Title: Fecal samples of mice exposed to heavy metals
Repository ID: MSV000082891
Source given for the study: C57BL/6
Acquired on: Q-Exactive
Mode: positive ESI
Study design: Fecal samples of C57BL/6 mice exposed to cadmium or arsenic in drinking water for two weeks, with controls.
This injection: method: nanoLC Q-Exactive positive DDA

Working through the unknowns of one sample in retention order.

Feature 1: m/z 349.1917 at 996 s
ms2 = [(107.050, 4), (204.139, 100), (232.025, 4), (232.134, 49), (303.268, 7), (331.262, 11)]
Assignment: Tentative composition C22H25N2O2+. Confidence 0.78.
Fragment ions: m/z 232.134 C14H18NO2+ | m/z 204.139 C13H18NO+

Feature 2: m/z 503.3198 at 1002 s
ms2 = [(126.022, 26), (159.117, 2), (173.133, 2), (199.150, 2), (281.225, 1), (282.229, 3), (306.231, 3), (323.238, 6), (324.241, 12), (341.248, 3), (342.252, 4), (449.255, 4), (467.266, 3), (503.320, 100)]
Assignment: Small ions: 173.133 C13H17+, 159.117 C12H15+. Formula: undetermined. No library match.

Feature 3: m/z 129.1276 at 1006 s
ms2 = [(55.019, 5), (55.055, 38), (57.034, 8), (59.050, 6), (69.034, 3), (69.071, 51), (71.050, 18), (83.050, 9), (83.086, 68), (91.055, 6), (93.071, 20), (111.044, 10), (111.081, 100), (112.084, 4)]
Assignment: Ion C8H17O+, likely [M+H]+ of C8H16O; structure open. Confidence 0.94.
Fragment ions: m/z 83.086 C6H11+ loss of C2H6O | m/z 71.050 C4H7O+ loss of C4H10 | m/z 69.071 C5H9+ loss of C3H8O | m/z 59.050 C3H7O+ loss of C5H10 | m/z 57.034 C3H5O+ loss of C5H12 | m/z 55.055 C4H7+ loss of C4H10O
